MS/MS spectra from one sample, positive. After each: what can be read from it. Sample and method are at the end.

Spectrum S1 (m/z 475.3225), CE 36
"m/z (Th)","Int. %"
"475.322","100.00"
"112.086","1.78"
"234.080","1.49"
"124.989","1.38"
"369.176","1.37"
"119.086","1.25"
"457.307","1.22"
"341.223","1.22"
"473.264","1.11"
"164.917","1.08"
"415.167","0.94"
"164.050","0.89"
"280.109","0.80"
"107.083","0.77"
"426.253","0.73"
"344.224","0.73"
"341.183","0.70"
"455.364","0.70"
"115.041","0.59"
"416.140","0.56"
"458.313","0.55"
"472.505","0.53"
The ion is C24H44N4NaO4+. Another ion of the same compound would help confirm this. RT 6.1 min.

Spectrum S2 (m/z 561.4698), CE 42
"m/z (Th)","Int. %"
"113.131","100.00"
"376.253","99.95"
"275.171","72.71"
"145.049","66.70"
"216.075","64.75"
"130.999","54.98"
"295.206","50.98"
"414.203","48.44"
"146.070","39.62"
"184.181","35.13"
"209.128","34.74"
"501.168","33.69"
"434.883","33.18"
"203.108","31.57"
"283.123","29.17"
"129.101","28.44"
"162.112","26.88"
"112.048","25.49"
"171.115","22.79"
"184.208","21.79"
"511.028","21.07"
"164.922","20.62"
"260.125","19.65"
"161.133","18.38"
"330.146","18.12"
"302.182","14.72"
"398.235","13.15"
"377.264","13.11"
Fragments with one fitting formula: 171.115 C13H15+, 162.112 C7H16NO3+, 146.070 C8H8N3+. Formula: undetermined. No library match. RT 5.9 min.

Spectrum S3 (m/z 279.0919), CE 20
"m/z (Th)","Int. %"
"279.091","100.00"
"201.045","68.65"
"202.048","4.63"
[M+H]+ of C18H15OP, probably Triphenylphosphine oxide, O=P(c1ccccc1)(c1ccccc1)c1ccccc1. Confidence 0.71. RT 5.9 min.
Peaks: 201.045 = C12H10OP+ (*P(=O)(c1ccccc1)c1ccccc1); 279.091 = precursor
Chance of each structure for C18H15OP [M+H]+: Triphenylphosphine oxide, O=P(c1ccccc1)(c1ccccc1)c1ccccc1: 0.71; other: 0.29

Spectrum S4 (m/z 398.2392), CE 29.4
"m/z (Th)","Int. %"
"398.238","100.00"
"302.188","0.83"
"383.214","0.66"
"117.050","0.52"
The ion is C21H33N3NaO3+. Another ion of the same compound would help confirm this. RT 5.9 min.

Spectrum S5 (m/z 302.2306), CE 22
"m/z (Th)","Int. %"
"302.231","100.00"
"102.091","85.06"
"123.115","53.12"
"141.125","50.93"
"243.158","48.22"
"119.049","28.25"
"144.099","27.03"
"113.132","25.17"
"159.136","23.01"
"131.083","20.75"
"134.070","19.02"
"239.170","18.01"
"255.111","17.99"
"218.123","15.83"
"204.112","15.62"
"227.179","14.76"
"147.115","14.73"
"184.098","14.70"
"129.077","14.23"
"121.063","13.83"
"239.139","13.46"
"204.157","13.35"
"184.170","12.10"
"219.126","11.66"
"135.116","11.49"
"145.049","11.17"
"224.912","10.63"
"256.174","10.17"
Tentative composition C16H32NO4+. This scan alone may not settle the call. RT 5.8 min.

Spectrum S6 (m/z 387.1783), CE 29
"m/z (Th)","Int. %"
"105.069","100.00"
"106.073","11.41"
C22H27O6+; most likely C22H26O6 as [M+H]+. No structure assigned. This scan alone may not settle the call. Confidence 0.82. RT 6.1 min.
Peaks: 105.069 = C8H9+
Chance of each structure for C22H26O6 [M+H]+: Cc1ccc(C2OC3COC(c4ccc(C)cc4)OC3C(C(O)CO)O2)cc1: 0.36; CC1(c2ccccc2)OC2COC(C)(c3ccccc3)OC2C(C(O)CO)O1: 0.05; Cc1ccc(COC2OC3COC(c4ccc(C)cc4)OC3C(O)C2O)cc1: 0.05; Cc1ccc(C2OCC(C3OC(c4ccc(C)cc4)OC3C(O)CO)O2)cc1: 0.04; Tofogliflozin, CCc1ccc(Cc2ccc3c(c2)C2(OC3)OC(CO)C(O)C(O)C2O)cc1: 0.03; other: 0.47

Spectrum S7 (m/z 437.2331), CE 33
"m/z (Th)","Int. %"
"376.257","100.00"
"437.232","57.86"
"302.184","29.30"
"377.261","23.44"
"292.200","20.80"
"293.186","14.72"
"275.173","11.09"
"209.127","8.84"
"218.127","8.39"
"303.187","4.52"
Tentative composition C18H38NaO10+. Another ion of the same compound would help confirm this. Some main peaks are unassigned, so the spectrum may be mixed. RT 6.0 min.

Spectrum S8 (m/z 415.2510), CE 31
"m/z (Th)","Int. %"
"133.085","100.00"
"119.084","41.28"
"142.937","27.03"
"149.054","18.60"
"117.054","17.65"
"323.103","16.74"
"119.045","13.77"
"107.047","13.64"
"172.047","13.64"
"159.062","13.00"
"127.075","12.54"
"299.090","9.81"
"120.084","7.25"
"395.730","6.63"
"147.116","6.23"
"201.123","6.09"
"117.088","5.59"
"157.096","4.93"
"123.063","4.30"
Tentatively Nonaethylene glycol, OCCOCCOCCOCCOCCOCCOCCOCCOCCO (C18H38O10, [M+H]+). Confidence 0.52. RT 6.0 min.
Peaks: 117.054 = C5H9O3+; 119.084 = C9H11+; 127.075 = C7H11O2+; 133.085 = C6H13O3+; 147.116 = C11H15+
Chance of each structure for C18H38O10 [M+H]+: Nonaethylene glycol, OCCOCCOCCOCCOCCOCCOCCOCCOCCO: 0.52; other: 0.48

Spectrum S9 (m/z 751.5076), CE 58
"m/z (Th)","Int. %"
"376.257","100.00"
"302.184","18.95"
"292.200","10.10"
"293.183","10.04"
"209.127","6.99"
Tentative composition C42H67N6O6+. Confidence 0.81. RT 5.8 min.
Peaks: 209.127 = C11H17N2O2+; 292.200 = C16H26N3O2+; 293.183 = C16H25N2O3+; 302.184 = C17H24N3O2+; 376.257 = C21H34N3O3+

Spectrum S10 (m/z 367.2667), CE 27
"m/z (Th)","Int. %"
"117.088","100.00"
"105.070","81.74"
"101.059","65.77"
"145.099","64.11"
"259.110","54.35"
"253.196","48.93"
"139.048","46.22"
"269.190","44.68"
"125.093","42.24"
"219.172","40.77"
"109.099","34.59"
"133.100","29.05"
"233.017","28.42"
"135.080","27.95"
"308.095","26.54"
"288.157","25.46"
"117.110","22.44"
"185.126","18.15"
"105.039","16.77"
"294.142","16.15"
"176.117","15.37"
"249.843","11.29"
Fragments with one fitting formula: 135.080 C9H11O+, 133.100 C10H13+. Formula: undetermined. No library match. RT 6.2 min.

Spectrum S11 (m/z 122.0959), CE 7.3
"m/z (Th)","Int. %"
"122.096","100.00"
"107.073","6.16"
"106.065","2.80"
C8H12N+; most likely C8H11N as [M+H]+. No structure assigned. Confidence 0.77. RT 5.9 min.
Peaks: 106.065 = C7H8N+; 107.073 = C7H9N+•; 122.096 = precursor
Chance of each structure for C8H11N [M+H]+: N,N-Dimethylaniline, CN(C)c1ccccc1: 0.15; 3,5-Xylidine, Cc1cc(C)cc(N)c1: 0.06; 2,4,6-Trimethylpyridine, Cc1cc(C)nc(C)c1: 0.06; 2,4-Dimethylaniline, Cc1ccc(N)c(C)c1: 0.06; other: 0.67

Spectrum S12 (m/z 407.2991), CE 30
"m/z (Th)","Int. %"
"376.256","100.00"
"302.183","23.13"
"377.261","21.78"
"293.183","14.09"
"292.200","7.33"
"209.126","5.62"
Losses from the precursor: CH5N to 376.256. Ranked ion formulas (unconfirmed): C22H39N4O3+ 0.54. The first would be C22H38N4O3 as [M+H]+. Assuming C22H39N4O3+: assigned ions: 376.256 C21H34N3O3+, 293.183 C16H25N2O3+, 292.200 C16H26N3O2+, 209.126 C11H17N2O2+. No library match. RT 5.8 min.

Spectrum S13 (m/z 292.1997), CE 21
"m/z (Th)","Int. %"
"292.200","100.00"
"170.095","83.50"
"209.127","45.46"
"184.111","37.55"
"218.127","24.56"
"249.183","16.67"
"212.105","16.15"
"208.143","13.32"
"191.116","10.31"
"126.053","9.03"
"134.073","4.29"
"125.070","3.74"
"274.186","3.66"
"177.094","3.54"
C16H26N3O2+; most likely C16H25N3O2 as [M+H]+. No structure assigned. Class: Organonitrogen compounds. This scan alone may not settle the call. Confidence 0.92. RT 6.0 min.
Peaks: 125.070 = C6H9N2O+; 184.111 = C13H14N+; 191.116 = C11H15N2O+; 208.143 = C11H18N3O+; 209.127 = C11H17N2O2+; 218.127 = C12H16N3O+; 292.200 = precursor

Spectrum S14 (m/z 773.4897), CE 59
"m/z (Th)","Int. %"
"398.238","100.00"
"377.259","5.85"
Tentatively CC(C)(C)C(=O)Nc1cc(NC(=O)C(C)(C)C)cc(NC(=O)C(C)(C)C)c1 (C21H33N3O3, [2M+Na]+). Another ion of the same compound would help confirm this. Confidence 0.65. RT 6.0 min.

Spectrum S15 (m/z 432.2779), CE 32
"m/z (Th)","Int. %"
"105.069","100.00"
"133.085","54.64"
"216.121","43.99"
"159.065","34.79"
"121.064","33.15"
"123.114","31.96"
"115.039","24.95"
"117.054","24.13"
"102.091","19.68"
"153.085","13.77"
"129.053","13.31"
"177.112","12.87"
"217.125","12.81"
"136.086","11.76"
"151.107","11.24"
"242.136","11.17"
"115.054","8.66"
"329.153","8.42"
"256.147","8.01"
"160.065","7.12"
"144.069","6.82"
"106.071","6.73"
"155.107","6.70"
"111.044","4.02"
Tentative composition C18H42NO10+. Another ion of the same compound would help confirm this. Confidence 0.70. RT 6.0 min.
Peaks: 105.069 = C8H9+; 111.044 = C6H7O2+; 115.039 = C5H7O3+; 115.054 = C9H7+; 117.054 = C5H9O3+; 121.064 = C8H9O+; 129.053 = C6H9O3+; 133.085 = C6H13O3+; 136.086 = C9H12O+•; 155.107 = C9H15O2+; 159.065 = C7H11O4+; 216.121 = C10H18NO4+

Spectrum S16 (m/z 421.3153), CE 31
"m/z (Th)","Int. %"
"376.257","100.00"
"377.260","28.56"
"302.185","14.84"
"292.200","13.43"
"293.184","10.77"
Losses from the precursor: C2H7N to 376.257. Ranked ion formulas (unconfirmed): C23H41N4O3+ 0.59. The first would be C23H40N4O3 as [M+H]+. Assuming C23H41N4O3+: fragment formulas: 376.257 C21H34N3O3+, 293.184 C16H25N2O3+, 292.200 C16H26N3O2+. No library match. RT 6.1 min.

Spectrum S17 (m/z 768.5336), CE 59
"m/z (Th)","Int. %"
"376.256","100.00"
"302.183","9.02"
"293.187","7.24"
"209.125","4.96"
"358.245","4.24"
Tentatively CC(C)(C)C(=O)Nc1cc(NC(=O)C(C)(C)C)cc(NC(=O)C(C)(C)C)c1 (C21H33N3O3, [2M+NH4]+). Another ion of the same compound would help confirm this. Confidence 0.65. RT 5.9 min.
Peaks: 376.256 = C21H34N3O3+

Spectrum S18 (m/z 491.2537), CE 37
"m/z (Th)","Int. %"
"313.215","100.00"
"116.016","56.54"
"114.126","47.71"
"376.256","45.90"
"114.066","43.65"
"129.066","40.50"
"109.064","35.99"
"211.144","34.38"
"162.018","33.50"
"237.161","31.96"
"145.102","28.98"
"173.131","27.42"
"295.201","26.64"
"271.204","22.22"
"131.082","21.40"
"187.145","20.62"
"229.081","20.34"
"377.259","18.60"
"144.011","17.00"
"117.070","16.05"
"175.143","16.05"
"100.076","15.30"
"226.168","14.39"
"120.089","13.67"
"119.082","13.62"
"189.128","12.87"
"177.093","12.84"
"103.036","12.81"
Fragments with one fitting formula: 173.131 C13H17+, 117.070 C9H9+, 114.066 C4H8N3O+, 109.064 C7H9O+. Formula: undetermined. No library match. RT 6.0 min.

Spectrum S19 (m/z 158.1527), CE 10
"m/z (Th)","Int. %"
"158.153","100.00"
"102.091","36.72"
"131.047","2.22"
C9H20NO+; most likely C9H19NO as [M+H]+. No structure assigned. Confidence 0.88. RT 5.9 min.
Peaks: 102.091 = C5H12NO+; 158.153 = precursor

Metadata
Organism: Homo sapiens
Instrument: Agilent 6550 QTOF
Material: follicular fluid
Method: RPLC positive mode
This injection: fertility status: Control; sample source: Follicular fluid
Study: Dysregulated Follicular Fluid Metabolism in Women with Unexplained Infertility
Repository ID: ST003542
